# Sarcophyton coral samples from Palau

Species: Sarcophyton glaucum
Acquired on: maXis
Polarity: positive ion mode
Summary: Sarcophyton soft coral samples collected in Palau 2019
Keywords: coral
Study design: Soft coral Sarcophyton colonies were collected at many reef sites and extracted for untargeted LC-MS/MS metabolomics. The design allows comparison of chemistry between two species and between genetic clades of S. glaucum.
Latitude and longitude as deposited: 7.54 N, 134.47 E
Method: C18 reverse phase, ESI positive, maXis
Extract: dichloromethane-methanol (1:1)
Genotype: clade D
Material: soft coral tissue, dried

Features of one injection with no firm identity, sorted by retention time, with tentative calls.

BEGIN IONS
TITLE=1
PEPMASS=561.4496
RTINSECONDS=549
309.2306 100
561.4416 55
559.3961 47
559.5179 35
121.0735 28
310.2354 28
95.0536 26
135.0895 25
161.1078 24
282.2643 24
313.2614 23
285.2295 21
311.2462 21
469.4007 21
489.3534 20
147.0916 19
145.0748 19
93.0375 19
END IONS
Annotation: By mass alone: 161.1078 C10H13N2+. Formula: undetermined. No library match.

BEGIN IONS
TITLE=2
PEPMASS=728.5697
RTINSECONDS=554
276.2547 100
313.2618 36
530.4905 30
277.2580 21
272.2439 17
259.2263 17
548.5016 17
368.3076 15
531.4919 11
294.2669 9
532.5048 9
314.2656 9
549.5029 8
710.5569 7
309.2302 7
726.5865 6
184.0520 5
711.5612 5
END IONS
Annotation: Best ion formula, uncertain: C41H78NO9+. This scan alone may not settle the call.

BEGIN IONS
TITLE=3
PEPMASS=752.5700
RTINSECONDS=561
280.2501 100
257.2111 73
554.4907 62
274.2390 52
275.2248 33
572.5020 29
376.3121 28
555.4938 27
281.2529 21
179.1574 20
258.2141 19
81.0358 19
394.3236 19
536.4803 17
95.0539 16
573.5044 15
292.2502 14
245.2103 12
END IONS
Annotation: Formula: undetermined. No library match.

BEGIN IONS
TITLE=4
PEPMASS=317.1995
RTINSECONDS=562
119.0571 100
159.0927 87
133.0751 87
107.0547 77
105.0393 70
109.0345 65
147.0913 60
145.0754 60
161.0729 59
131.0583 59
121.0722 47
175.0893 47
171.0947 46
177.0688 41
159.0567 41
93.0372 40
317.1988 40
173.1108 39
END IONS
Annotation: Formula: undetermined. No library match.

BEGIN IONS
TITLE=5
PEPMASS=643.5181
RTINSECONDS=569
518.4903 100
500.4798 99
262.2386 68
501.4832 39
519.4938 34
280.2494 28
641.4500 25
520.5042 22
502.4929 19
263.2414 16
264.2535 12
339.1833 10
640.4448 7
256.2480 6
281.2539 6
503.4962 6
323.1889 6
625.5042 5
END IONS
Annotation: Best ion formula, uncertain: C36H72N2O5P+. Another ion of the same compound would help confirm this.

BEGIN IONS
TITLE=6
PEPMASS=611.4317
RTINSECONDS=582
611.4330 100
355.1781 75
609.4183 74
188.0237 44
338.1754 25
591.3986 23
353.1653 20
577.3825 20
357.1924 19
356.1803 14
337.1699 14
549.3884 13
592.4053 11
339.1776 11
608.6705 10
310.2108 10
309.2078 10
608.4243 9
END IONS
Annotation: Formula: undetermined. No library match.

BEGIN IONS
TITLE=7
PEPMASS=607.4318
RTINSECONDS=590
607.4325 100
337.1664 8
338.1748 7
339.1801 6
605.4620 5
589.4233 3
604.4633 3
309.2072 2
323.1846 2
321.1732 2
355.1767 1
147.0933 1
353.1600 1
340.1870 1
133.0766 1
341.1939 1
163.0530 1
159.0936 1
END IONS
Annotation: Formula: undetermined. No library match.

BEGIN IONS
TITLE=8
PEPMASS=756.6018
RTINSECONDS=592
276.2542 100 C15H34NO3+
558.5239 31 C37H68NO2+
277.2582 24
300.2767 19
259.2268 17 C15H31O3+
559.5251 15
396.3401 15 C28H44O+•
576.5351 15 C37H70NO3+
294.2647 10
560.5342 10
738.5920 10
184.0509 8
577.5387 7
397.3450 6
739.5931 6
247.2263 5 C14H31O3+
260.2310 4
561.5416 4
END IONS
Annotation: Best ion formula, uncertain: C43H82NO9+. This scan alone may not settle the call.

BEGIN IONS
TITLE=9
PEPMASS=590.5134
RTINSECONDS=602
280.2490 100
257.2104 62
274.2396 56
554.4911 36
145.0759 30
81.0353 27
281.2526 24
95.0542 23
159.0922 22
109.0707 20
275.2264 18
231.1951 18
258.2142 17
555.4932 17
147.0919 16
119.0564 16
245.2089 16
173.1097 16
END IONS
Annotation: Neutral losses: 2 H2O to 554.4911. Formula: undetermined. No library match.

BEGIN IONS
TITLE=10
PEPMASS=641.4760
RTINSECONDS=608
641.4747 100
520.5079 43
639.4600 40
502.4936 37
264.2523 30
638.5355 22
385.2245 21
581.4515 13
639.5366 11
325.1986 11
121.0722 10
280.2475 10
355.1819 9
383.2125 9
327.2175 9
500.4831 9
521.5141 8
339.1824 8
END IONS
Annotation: Formula: undetermined. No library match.

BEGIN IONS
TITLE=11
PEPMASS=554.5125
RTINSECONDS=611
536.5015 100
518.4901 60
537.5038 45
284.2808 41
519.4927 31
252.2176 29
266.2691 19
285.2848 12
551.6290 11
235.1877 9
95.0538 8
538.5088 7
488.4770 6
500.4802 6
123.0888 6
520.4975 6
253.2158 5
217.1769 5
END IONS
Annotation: Neutral losses: H2O to 536.5015, 2 H2O to 518.4901. Formula: undetermined. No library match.

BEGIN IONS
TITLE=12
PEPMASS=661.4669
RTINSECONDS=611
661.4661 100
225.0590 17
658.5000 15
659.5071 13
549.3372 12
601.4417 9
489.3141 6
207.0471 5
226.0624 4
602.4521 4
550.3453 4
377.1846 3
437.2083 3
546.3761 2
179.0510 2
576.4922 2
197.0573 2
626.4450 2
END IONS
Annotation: Best ion formula, uncertain: C37H66NaO8+.

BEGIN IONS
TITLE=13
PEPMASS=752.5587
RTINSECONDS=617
361.2652 100
497.3057 73
362.2686 36
495.2900 28
392.2856 26
498.3083 19
307.2865 17
749.5530 12
393.2881 11
203.1592 10
294.3024 9
611.5393 9 C41H71O3+
313.2637 8
119.0580 7
496.2913 7
750.5580 7
499.3102 6
129.0273 6
END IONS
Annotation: A weak lead: PE O-38:5, C43H78NO7P, [M+H]+. This scan alone may not settle the call.

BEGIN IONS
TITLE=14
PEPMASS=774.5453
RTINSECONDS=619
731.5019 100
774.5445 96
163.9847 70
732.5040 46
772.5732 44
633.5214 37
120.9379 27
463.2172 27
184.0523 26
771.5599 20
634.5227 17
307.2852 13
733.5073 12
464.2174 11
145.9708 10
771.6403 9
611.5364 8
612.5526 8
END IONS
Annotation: Best ion formula, uncertain: C43H78NNaO7P+. Another ion of the same compound would help confirm this.

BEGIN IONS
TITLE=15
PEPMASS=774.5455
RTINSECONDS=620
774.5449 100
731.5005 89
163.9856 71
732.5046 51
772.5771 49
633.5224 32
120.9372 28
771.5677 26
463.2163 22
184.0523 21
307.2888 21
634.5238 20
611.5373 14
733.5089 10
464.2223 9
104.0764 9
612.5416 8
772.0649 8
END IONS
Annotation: Best ion formula, uncertain: C43H78NNaO7P+. Another ion of the same compound would help confirm this.
